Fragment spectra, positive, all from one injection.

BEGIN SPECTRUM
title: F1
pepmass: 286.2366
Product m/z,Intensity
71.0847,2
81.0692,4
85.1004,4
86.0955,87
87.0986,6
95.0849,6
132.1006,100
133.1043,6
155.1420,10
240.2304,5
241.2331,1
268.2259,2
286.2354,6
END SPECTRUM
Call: [M+H]+ of C16H31NO3; a weak lead is 2-(decanoylamino)hexanoic acid, CCCCCCCCCC(=O)NC(CCCC)C(=O)O or something close to it. Likely class: Carboxylic acids and derivatives. Confidence 0.51. It comes off at 672 s.
Peak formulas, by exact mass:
86.0955: C5H12N+
95.0849: C7H11+
132.1006: C6H14NO2+
155.1420: C10H19O+
240.2304: C15H30NO+ (loss of CH2O2)
286.2354: C16H32NO3+ precursor
Structure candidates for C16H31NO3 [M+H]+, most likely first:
30% Leu-C10:0, CCCCCCCCCC(=O)NC(CC(C)C)C(=O)O
4% 2-(decanoylamino)hexanoic acid, CCCCCCCCCC(=O)NC(CCCC)C(=O)O
3% 2-(decanoylamino)-3-methylpentanoic acid, CCCCCCCCCC(=O)NC(C(=O)O)C(C)CC (in silico)
63% other

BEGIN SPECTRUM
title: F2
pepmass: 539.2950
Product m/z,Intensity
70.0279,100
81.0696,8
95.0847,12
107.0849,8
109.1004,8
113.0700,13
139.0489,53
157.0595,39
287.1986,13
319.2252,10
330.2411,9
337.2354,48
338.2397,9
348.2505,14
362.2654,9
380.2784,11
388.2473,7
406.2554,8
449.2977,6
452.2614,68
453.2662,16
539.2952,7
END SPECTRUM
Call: Tentative composition C27H43N2O9+. Confidence 0.59. It comes off at 675 s.
Peak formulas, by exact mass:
70.0279: C3H4NO+
81.0696: C6H9+
95.0847: C7H11+
107.0849: C8H11+
109.1004: C8H13+
113.0700: C5H9N2O+
139.0489: C6H7N2O2+
157.0595: C6H9N2O3+
287.1986: C19H27O2+
319.2252: C20H31O3+
330.2411: C21H32NO2+
337.2354: C20H33O4+
348.2505: C21H34NO3+
362.2654: C22H36NO3+
380.2784: C22H38NO4+
388.2473: C23H34NO4+
406.2554: C23H36NO5+
449.2977: C25H41N2O5+ (loss of C2H2O4)
452.2614: C24H38NO7+ (loss of C3H5NO2)
539.2952: C27H43N2O9+ precursor

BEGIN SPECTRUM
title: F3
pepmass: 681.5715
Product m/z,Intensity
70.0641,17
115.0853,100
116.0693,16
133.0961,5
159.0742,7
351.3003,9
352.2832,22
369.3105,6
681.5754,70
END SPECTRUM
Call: [M+H]+ of C40H76N2O6; a weak lead is CCCCCCCCCCCCCC(CC(=O)NC(CCCN)C(=O)O)OC(=O)CC(O)CCCCCCCC1CC1CCCCCC or something close to it. Confidence 0.53. It comes off at 850 s.
Peak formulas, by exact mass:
70.0641: C4H8N+
115.0853: C5H11N2O+
116.0693: C5H10NO2+
133.0961: C5H13N2O2+
159.0742: C6H11N2O3+
352.2832: C21H38NO3+
681.5754: C40H77N2O6+ precursor
Structure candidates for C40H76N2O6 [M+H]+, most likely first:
30% CCCCCCCCCCCCCC(CC(=O)NC(CCCN)C(=O)O)OC(=O)C(O)CCCCCCCCC1CC1CCCCCC
30% CCCCCCCCCCCCCC(CC(=O)NC(CCCN)C(=O)O)OC(=O)CC(O)CCCCCCCC1CC1CCCCCC
40% other

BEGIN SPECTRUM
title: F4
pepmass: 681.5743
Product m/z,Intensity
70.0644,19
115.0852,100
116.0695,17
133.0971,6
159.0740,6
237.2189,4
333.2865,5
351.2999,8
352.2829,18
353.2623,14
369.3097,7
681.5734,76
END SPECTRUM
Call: [M+H]+ of C40H76N2O6; a weak lead is CCCCCCCCCCCCCC(CC(=O)NC(CCCN)C(=O)O)OC(=O)CC(O)CCCCCCCC1CC1CCCCCC or something close to it. Confidence 0.53. It comes off at 876 s.
Peak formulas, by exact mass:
70.0644: C4H8N+
115.0852: C5H11N2O+
116.0695: C5H10NO2+
133.0971: C5H13N2O2+
237.2189: C16H29O+
333.2865: C21H37N2O+
352.2829: C21H38NO3+
353.2623: C16H37N2O6+
369.3097: C21H41N2O3+
681.5734: C40H77N2O6+ precursor
Structure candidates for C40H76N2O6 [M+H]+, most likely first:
30% CCCCCCCCCCCCCC(CC(=O)NC(CCCN)C(=O)O)OC(=O)C(O)CCCCCCCCC1CC1CCCCCC
30% CCCCCCCCCCCCCC(CC(=O)NC(CCCN)C(=O)O)OC(=O)CC(O)CCCCCCCC1CC1CCCCCC
40% other

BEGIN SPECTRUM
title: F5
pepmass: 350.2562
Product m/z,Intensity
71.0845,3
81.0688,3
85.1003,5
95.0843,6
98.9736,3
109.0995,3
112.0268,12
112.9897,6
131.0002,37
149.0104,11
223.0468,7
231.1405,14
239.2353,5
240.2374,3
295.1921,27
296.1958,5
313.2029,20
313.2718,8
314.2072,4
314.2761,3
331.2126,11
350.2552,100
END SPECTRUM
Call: Fragments with one fitting formula: 85.1003 C6H13+, 71.0845 C5H11+. It comes off at 881 s.

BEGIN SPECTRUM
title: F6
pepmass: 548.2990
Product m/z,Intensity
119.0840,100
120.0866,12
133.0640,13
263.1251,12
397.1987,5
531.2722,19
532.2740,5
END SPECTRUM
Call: Precursor loses NH3 to 531.2722. It comes off at 925 s.

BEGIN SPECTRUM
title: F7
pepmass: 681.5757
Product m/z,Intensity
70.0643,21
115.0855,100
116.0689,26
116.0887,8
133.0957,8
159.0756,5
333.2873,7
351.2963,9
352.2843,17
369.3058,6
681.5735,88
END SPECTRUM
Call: [M+H]+ of C40H76N2O6; a weak lead is CCCCCCCCCCCCCC(CC(=O)NC(CCCN)C(=O)O)OC(=O)CC(O)CCCCCCCC1CC1CCCCCC or something close to it. Likely class: Carboxylic acids and derivatives. Confidence 0.53. It comes off at 940 s.
Peak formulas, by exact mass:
70.0643: C4H8N+
115.0855: C5H11N2O+
116.0689: C5H10NO2+
133.0957: C5H13N2O2+
159.0756: C6H11N2O3+
333.2873: C21H37N2O+
351.2963: C21H39N2O2+
352.2843: C21H38NO3+
681.5735: C40H77N2O6+ precursor
Structure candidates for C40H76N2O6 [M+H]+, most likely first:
30% CCCCCCCCCCCCCC(CC(=O)NC(CCCN)C(=O)O)OC(=O)C(O)CCCCCCCCC1CC1CCCCCC
30% CCCCCCCCCCCCCC(CC(=O)NC(CCCN)C(=O)O)OC(=O)CC(O)CCCCCCCC1CC1CCCCCC
40% other

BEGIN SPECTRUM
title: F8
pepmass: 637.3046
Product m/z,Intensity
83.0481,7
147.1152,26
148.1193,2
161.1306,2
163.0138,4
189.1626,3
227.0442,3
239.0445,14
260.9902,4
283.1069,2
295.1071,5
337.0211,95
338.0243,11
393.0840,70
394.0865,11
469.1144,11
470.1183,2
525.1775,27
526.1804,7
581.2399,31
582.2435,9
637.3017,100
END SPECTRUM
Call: Tentative composition C33H51O8P2+. Confidence 0.58. It comes off at 945 s.
Peak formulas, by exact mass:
83.0481: C5H7O+
147.1152: C11H15+
163.0138: C5H8O4P+
337.0211: C11H15O8P2+
393.0840: C15H23O8P2+
469.1144: C21H27O8P2+
525.1775: C25H35O8P2+
581.2399: C29H43O8P2+ (loss of C4H8)
637.3017: C33H51O8P2+ precursor
Structure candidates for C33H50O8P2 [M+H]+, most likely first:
47% CC(C)(C)c1ccc(OP2(=O)OCC3(CO2)COP(=O)(Oc2ccc(C(C)(C)C)cc2C(C)(C)C)OC3)c(C(C)(C)C)c1
53% other

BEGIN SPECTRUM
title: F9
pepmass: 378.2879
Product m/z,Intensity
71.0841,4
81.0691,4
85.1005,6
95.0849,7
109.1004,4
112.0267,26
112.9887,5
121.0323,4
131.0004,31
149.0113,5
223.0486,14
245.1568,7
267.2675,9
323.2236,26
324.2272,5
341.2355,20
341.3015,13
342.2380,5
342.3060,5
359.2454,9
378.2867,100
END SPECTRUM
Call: Fragments with one fitting formula: 109.1004 C8H13+, 95.0849 C7H11+, 85.1005 C6H13+, 81.0691 C6H9+, 71.0841 C5H11+. It comes off at 976 s.

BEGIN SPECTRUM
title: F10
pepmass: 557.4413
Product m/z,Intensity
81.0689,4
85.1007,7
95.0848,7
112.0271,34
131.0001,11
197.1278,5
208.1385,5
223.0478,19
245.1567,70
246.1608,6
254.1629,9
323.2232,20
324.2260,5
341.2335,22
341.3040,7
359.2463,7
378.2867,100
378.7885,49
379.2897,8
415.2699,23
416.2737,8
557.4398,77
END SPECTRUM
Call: Fragments with one fitting formula: 95.0848 C7H11+, 85.1007 C6H13+. It comes off at 976 s.

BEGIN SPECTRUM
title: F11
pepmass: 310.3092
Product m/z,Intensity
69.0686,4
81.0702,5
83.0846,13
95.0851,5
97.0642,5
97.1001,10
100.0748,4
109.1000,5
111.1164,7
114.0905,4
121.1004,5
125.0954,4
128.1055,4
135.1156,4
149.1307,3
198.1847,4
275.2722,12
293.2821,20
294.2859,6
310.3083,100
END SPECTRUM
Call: Likely formula C20H39NO ([M+H]+, ion C20H40NO+). Confidence 0.83. It comes off at 984 s.
Peak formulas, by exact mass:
69.0686: C5H9+
81.0702: C6H9+
83.0846: C6H11+
95.0851: C7H11+
97.0642: C6H9O+
97.1001: C7H13+
100.0748: C5H10NO+
109.1000: C8H13+
111.1164: C8H15+
114.0905: C6H12NO+
121.1004: C9H13+
125.0954: C8H13O+
128.1055: C7H14NO+
135.1156: C10H15+
149.1307: C11H17+
198.1847: C12H24NO+
275.2722: C20H35+ (loss of H2O + NH3)
293.2821: C20H37O+ (loss of NH3)
310.3083: C20H40NO+ precursor

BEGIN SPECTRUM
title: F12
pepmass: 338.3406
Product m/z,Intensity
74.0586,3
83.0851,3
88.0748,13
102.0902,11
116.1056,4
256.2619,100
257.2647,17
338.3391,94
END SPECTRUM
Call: [M+H]+ of C22H43NO; probably N-cyclohexylhexadecanamide, CCCCCCCCCCCCCCCC(=O)NC1CCCCC1 or a near isomer. Confidence 0.75. It comes off at 1048 s.
Peak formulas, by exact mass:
88.0748: C4H10NO+
102.0902: C5H12NO+
116.1056: C6H14NO+
256.2619: C16H34NO+ (loss of C6H10)
338.3391: C22H44NO+ precursor
Structure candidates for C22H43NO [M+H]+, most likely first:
75% N-cyclohexylhexadecanamide, CCCCCCCCCCCCCCCC(=O)NC1CCCCC1
25% other

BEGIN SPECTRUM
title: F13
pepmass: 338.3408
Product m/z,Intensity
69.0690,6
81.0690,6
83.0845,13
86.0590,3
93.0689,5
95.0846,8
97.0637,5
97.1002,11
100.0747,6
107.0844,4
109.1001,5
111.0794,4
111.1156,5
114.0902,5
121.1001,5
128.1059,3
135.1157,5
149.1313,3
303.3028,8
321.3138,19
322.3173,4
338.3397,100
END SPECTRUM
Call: Likely formula C22H43NO ([M+H]+, ion C22H44NO+). Confidence 0.96. It comes off at 1069 s.
Peak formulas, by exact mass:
69.0690: C5H9+
81.0690: C6H9+
83.0845: C6H11+
86.0590: C4H8NO+
93.0689: C7H9+
95.0846: C7H11+
97.0637: C6H9O+
97.1002: C7H13+
100.0747: C5H10NO+
107.0844: C8H11+
109.1001: C8H13+
111.0794: C7H11O+
111.1156: C8H15+
114.0902: C6H12NO+
121.1001: C9H13+
128.1059: C7H14NO+
135.1157: C10H15+
149.1313: C11H17+
303.3028: C22H39+ (loss of H2O + NH3)
321.3138: C22H41O+ (loss of NH3)
338.3397: C22H44NO+ precursor

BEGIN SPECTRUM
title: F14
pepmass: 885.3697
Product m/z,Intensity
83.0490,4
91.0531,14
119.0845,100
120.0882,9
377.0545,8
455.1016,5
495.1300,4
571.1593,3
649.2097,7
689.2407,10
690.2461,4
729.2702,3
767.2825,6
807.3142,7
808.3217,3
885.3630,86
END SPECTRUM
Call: [M+H]+ of C53H58O8P2; best candidate, uncertain: CC(C)(c1ccccc1)c1ccc(OP2(=O)OCC3(CO2)COP(=O)(Oc2ccc(C(C)(C)c4ccccc4)cc2C(C)(C)c2ccccc2)OC3)c(C(C)(C)c2ccccc2)c1. This scan alone may not settle the call. Confidence 0.50. It comes off at 1074 s.
Peak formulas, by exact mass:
83.0490: C5H7O+
91.0531: C7H7+
119.0845: C9H11+
807.3142: C47H53O8P2+ (loss of C6H6)
885.3630: C53H59O8P2+ precursor
Structure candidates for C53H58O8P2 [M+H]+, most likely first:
50% CC(C)(c1ccccc1)c1ccc(OP2(=O)OCC3(CO2)COP(=O)(Oc2ccc(C(C)(C)c4ccccc4)cc2C(C)(C)c2ccccc2)OC3)c(C(C)(C)c2ccccc2)c1
50% other

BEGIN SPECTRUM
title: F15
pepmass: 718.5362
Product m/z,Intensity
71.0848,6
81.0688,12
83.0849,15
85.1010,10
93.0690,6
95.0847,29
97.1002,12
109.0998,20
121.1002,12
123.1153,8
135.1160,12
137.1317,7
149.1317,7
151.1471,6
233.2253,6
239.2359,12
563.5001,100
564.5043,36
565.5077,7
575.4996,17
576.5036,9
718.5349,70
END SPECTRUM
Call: Likely the lipid PE 34:1 (C39H76NO8P, [M+H]+). Confidence 0.82. It comes off at 1106 s.
Peak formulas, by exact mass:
71.0848: C5H11+
81.0688: C6H9+
83.0849: C6H11+
85.1010: C6H13+
93.0690: C7H9+
95.0847: C7H11+
97.1002: C7H13+
109.0998: C8H13+
121.1002: C9H13+
123.1153: C9H15+
135.1160: C10H15+
137.1317: C10H17+
149.1317: C11H17+
151.1471: C11H19+
233.2253: C17H29+
239.2359: C16H31O+
563.5001: C36H67O4+
575.4996: C37H67O4+
576.5036: C33H71NO4P+
718.5349: C39H77NO8P+ precursor

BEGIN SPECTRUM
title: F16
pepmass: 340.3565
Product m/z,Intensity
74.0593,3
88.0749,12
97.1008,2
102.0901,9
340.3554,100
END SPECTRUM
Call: Tentative composition C22H46NO+. Confidence 0.74. It comes off at 1147 s.
Peak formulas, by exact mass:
74.0593: C3H8NO+
88.0749: C4H10NO+
97.1008: C7H13+
102.0901: C5H12NO+
340.3554: C22H46NO+ precursor
Structure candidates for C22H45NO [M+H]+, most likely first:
24% Docosanamide, CCCCCCCCCCCCCCCCCCCCCC(N)=O
76% other

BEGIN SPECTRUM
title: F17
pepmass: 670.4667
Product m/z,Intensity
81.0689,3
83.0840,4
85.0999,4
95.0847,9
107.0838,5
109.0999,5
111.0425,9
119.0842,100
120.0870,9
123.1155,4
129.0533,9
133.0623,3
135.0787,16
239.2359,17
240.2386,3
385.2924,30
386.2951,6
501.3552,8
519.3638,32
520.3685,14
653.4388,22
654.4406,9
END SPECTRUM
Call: Tentative composition C40H64NO7+. Confidence 0.70. It comes off at 1148 s.
Peak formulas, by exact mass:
85.0999: C6H13+
95.0847: C7H11+
107.0838: C8H11+
109.0999: C8H13+
111.0425: C6H7O2+
119.0842: C9H11+
123.1155: C9H15+
129.0533: C6H9O3+
135.0787: C9H11O+
239.2359: C16H31O+
385.2924: C22H41O5+
501.3552: C31H49O5+
519.3638: C31H51O6+
653.4388: C40H61O7+ (loss of NH3)
Structure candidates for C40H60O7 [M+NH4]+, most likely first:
11% CCCCCCCCCCCCCCCC(=O)OCC(O)C1OC(c2ccc(C)c(C)c2)OC2COC(c3ccc(C)c(C)c3)OC21 (in silico)
3% CCCCCCCCCCCCCCCC(=O)OC(CO)C1OC(c2ccc(C)c(C)c2)OC2COC(c3ccc(C)c(C)c3)OC21 (in silico)
86% other

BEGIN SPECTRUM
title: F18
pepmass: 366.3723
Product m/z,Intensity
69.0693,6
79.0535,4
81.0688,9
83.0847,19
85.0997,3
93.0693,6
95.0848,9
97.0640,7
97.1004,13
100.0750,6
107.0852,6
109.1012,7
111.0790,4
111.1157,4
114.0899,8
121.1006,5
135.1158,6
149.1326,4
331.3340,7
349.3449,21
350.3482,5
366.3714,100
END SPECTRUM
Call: Likely formula C24H47NO ([M+H]+, ion C24H48NO+). Confidence 0.93. It comes off at 1150 s.
Peak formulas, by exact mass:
69.0693: C5H9+
79.0535: C6H7+
81.0688: C6H9+
83.0847: C6H11+
85.0997: C6H13+
93.0693: C7H9+
95.0848: C7H11+
97.0640: C6H9O+
97.1004: C7H13+
100.0750: C5H10NO+
107.0852: C8H11+
109.1012: C8H13+
111.0790: C7H11O+
111.1157: C8H15+
114.0899: C6H12NO+
121.1006: C9H13+
135.1158: C10H15+
149.1326: C11H17+
331.3340: C24H43+ (loss of H2O + NH3)
349.3449: C24H45O+ (loss of NH3)
366.3714: C24H48NO+ precursor

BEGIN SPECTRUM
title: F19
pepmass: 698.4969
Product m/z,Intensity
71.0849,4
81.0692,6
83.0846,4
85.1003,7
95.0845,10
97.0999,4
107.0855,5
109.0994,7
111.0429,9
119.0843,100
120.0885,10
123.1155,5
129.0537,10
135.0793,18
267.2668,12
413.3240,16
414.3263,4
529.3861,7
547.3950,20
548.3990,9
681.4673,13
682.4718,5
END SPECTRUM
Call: Tentative composition C42H68NO7+. Confidence 0.64. It comes off at 1194 s.
Peak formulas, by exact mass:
71.0849: C5H11+
81.0692: C6H9+
85.1003: C6H13+
95.0845: C7H11+
107.0855: C8H11+
109.0994: C8H13+
111.0429: C6H7O2+
119.0843: C9H11+
123.1155: C9H15+
129.0537: C6H9O3+
135.0793: C9H11O+
267.2668: C18H35O+
413.3240: C24H45O5+
529.3861: C33H53O5+
547.3950: C33H55O6+
681.4673: C42H65O7+ (loss of NH3)
Structure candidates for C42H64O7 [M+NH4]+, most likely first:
33% CCCCCCCCCCCCCCCCCC(=O)OCC(O)C1OC(c2ccc(C)c(C)c2)OC2COC(c3ccc(C)c(C)c3)OC21
67% other

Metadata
Organism or sample type: Burkholderia
Instrument: impact
Preparation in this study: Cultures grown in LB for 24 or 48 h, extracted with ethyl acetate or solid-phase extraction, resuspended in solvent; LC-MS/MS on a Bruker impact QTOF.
Medium: LB
Extract: solid-phase extraction
Strain: Burkholderia cenocepacia C5424
Time: 24 h
Dataset: Burkholderia trimethoprim LB
MassIVE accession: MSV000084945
